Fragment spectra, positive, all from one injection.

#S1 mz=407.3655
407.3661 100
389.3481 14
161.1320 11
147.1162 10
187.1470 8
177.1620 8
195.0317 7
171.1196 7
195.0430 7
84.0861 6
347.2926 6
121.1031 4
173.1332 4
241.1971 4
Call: Tentative composition C30H47+. This scan alone may not settle the call. Observed at 246 s.

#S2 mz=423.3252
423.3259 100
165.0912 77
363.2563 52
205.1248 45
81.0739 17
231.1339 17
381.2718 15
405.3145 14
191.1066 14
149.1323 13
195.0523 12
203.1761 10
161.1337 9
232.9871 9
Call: Composition C29H43O2+; not identified further. Observed at 247 s.

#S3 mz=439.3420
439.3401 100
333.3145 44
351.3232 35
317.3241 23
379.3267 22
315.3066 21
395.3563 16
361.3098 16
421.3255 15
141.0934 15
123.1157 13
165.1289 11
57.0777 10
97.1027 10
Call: Tentative composition C26H47O5+. Another ion of the same compound would help confirm this. Observed at 247 s.

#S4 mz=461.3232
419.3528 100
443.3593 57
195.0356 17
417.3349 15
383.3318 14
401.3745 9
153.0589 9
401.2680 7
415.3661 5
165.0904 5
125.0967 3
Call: Composition C26H46NaO5+; not identified further. Another ion of the same compound would help confirm this. Observed at 247 s.

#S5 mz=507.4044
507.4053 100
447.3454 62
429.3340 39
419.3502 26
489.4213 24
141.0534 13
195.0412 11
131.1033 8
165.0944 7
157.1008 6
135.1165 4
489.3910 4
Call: Tentative composition C31H55O5+. This scan alone may not settle the call. Observed at 248 s.

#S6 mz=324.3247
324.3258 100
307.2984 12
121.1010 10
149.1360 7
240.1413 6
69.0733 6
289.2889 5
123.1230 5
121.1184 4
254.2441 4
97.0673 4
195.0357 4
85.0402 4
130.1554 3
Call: Tentative composition C21H42NO+. Observed at 248 s.

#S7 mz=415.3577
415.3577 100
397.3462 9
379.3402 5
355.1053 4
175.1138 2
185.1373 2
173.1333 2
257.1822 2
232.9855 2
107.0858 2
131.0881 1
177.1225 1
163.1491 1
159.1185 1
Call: Tentative composition C28H47O2+. This scan alone may not settle the call. Observed at 248 s.

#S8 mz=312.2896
312.2910 100 C19H38NO2+ precursor
245.2249 49
263.2364 44 C18H31O+
118.0874 31 C5H12NO2+
295.2650 22 C19H35O2+
81.0712 17 C6H9+
153.1268 14 C10H17O+
263.2611 14
69.0743 11
179.1785 11
83.0857 8 C6H11+
95.0874 7
233.9895 6
97.1105 6
Call: Tentative composition C19H38NO2+. This scan alone may not settle the call. Observed at 251 s.

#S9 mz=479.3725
479.3755 100 C29H51O5+ precursor
419.3535 41 C27H47O3+
461.3646 23 C29H49O4+
153.0548 18 C8H9O3+
462.3678 9
307.2285 8 C19H31O3+
293.2113 8 C18H29O3+
391.3249 8
321.2442 7 C20H33O3+
165.0907 7 C10H13O2+
151.0759 7 C9H11O2+
279.1989 7
251.1633 6 C15H23O3+
265.1813 6 C16H25O3+
Call: Ion C29H51O5+, likely [M+H]+ of C29H50O5; structure open. Observed at 253 s.

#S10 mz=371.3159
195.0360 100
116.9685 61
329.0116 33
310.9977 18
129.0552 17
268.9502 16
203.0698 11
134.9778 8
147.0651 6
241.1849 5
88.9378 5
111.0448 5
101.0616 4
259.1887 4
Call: Tentative composition C22H43O4+. This scan alone may not settle the call. Some main peaks are unassigned, so the spectrum may be mixed. Observed at 256 s.

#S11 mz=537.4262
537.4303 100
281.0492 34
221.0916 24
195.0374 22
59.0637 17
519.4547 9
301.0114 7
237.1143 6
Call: Tentative composition C31H57N2O5+. Another ion of the same compound would help confirm this. Observed at 257 s.

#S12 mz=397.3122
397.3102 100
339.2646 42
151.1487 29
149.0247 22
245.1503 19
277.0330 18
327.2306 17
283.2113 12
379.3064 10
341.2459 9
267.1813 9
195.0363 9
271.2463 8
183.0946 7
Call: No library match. No formula scored well. Small ions: 151.1487 C11H19+. Observed at 258 s.

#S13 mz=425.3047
425.3063 100 C28H41O3+ precursor
369.2422 42 C24H33O3+
245.1521 11
341.2514 7
313.1777 7
285.1870 5 C19H25O2+
397.3073 5
151.1477 4 C11H19+
311.1668 4 C20H23O3+
339.2661 3
57.0740 3
368.2363 3
257.1188 3 C16H17O3+
271.1718 2 C18H23O2+
Call: Tentative composition C28H41O3+. This scan alone may not settle the call. Observed at 259 s.

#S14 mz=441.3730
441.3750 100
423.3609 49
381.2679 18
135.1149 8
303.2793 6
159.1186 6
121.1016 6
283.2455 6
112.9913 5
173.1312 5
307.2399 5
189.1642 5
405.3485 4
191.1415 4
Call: Composition C30H49O2+; not identified further. This scan alone may not settle the call. Observed at 261 s.

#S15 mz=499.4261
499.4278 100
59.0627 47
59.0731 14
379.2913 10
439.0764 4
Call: Composition C32H55N2O2+; not identified further. Another ion of the same compound would help confirm this. Observed at 262 s.

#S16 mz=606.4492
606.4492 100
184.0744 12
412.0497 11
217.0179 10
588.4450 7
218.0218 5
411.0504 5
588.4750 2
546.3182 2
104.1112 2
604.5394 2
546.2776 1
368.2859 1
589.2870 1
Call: Composition C32H65NO7P+; not identified further. This scan alone may not settle the call. Observed at 262 s.

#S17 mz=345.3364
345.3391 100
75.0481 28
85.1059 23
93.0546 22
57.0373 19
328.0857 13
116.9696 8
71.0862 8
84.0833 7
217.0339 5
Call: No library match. No formula scored well. Small ions: 93.0546 C3H9O3+, 71.0862 C5H11+. Observed at 263 s.

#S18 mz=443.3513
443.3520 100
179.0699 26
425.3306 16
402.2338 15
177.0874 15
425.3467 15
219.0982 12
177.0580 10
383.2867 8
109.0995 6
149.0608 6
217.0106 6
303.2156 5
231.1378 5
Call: Composition C29H47O3+; not identified further. Observed at 267 s.

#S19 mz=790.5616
790.5583 100 C42H81NO10P+ precursor
772.5522 30 C42H79NO9P+
184.0732 27 C5H15NO4P+
756.5557 22
754.5387 4 C42H77NO8P+
702.4868 2 C41H69NO6P+
773.5595 2
534.3547 1
702.4573 1
650.4388 1
496.3576 1
341.1205 1
550.3557 1
125.0006 1
Call: Tentative composition C42H81NO10P+. Observed at 268 s.

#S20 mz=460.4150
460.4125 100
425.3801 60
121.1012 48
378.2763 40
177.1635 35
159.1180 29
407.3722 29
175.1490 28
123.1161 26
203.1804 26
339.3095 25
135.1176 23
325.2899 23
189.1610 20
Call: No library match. No formula scored well. Losses from the precursor: H2O + NH3 to 425.3801. Small ions: 159.1180 C12H15+, 135.1176 C10H15+, 121.1012 C9H13+. Observed at 269 s.

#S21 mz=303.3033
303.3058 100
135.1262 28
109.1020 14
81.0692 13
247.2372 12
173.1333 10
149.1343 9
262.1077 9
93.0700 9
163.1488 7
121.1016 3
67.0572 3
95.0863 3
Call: Tentative composition C22H39+. This scan alone may not settle the call. Observed at 273 s.

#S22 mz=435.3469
435.3487 100 C27H47O4+ precursor
153.0548 17 C8H9O3+
417.3398 14 C27H45O3+
295.1932 10 C17H27O4+
309.2087 10 C18H29O4+
351.2592 9
365.2696 9 C22H37O4+
323.2234 9 C19H31O4+
281.1782 8
379.2829 8 C23H39O4+
375.3258 8 C25H43O2+
125.0609 6 C7H9O2+
337.2394 5 C20H33O4+
267.1581 5 C15H23O4+
Call: Tentative composition C27H47O4+. Observed at 274 s.

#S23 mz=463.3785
463.3795 100 C29H51O4+ precursor
445.3698 69 C29H49O3+
445.3926 27
427.3593 26 C29H47O2+
177.0913 19 C11H13O2+
403.3539 14
195.0388 10
417.3825 10
399.3599 8
139.0756 7 C8H11O2+
375.2899 6 C24H39O3+
151.0800 6
417.4011 5
403.3813 5
Call: Ion C29H51O4+, likely [M+H]+ of C29H50O4; structure open. Observed at 275 s.
Ranked candidates for C29H50O4 [M+H]+: Alpha-Tocospiro A, CC(=O)C1(O)C(C)=C(C)C(=O)C12CCC(C)(CCCC(C)CCCC(C)CCCC(C)C)O2 0.28 | CC(=O)C12OC(C)(CCCC(C)CCCC(C)CCCC(C)C)CCC1(O)C(=O)C(C)=C2C 0.10 | CC(=O)OCC(C)CCCC(C)C1CC(O)C2C3CCC4CC(O)CCC4(C)C3CCC12C 0.07 | CC1=C2CCC(C)(CCCC(C)CCCC(C)CCCC(C)C)OC23OC3(C)C(C)(O)C1=O 0.07 | CC1=C(C)C(=O)C2(CCC(C)(CCCC(C)CCCC(C)CCCC(C)C)O2)C(C)(O)C1=O 0.04 | something else 0.44

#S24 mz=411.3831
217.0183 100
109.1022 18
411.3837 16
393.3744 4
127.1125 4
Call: Tentative composition C26H51O3+. Some main peaks are unassigned, so the spectrum may be mixed. Observed at 279 s.

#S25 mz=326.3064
263.2371 100 C18H31O+
245.2274 76 C18H29+
309.2796 72 C20H37O2+
326.3058 47 C20H40NO2+ precursor
175.1510 17
69.0718 15
163.1465 13
135.1171 12 C10H15+
133.1032 12
147.1164 12 C11H15+
109.1014 10 C8H13+
149.1325 10 C11H17+
83.0870 10
121.1023 10 C9H13+
Call: Ion C20H40NO2+, likely [M+NH4]+ of C20H36O2; structure open. Likely class: Fatty Acyls. Observed at 282 s.

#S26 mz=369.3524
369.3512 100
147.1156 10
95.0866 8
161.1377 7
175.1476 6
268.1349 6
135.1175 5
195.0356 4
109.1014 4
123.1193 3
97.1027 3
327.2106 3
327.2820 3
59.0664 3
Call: Composition C27H45+; not identified further. Observed at 282 s.

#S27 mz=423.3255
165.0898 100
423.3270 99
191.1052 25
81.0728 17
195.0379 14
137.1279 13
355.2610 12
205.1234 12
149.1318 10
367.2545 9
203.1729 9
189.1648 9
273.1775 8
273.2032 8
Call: Tentative composition C29H43O2+. This scan alone may not settle the call. Observed at 284 s.

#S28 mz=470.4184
270.2421 100 C16H32NO2+
470.4219 43 C28H56NO4+ precursor
288.2584 8
203.0296 5
270.2624 5
Call: Ion C28H56NO4+, likely [M+H]+ of C28H55NO4; structure open. Likely class: Fatty Acyls. This scan alone may not settle the call. Observed at 284 s.
Ranked candidates for C28H55NO4 [M+H]+: 2-[dodecanoyl(2-hydroxyethyl)amino]ethyl dodecanoate, CCCCCCCCCCCC(=O)OCCN(CCO)C(=O)CCCCCCCCCCC 0.35 | 2-(2-dodecanoyloxyethylamino)ethyl dodecanoate, CCCCCCCCCCCC(=O)OCCNCCOC(=O)CCCCCCCCCCC 0.06 | something else 0.59

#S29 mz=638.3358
621.3118 100 C33H51O7P2+
509.1859 31 C25H35O7P2+
565.2487 22 C29H43O7P2+
638.3381 15 C33H54NO7P2+ precursor
453.1226 9 C21H27O7P2+
335.1785 7
279.1150 5 C15H20O3P+
223.0516 5
271.2052 4
Call: Tentative composition C33H54NO7P2+. Observed at 285 s.
Ranked candidates for C33H50O7P2 [M+NH4]+: CC(C)(C)c1ccc(OP2OCC3(CO2)COP(=O)(Oc2ccc(C(C)(C)C)cc2C(C)(C)C)OC3)c(C(C)(C)C)c1 0.39 | something else 0.61

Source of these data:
Study organism: Homo sapiens/Rattus norvegicus
Method: QTOF positive mode
Project: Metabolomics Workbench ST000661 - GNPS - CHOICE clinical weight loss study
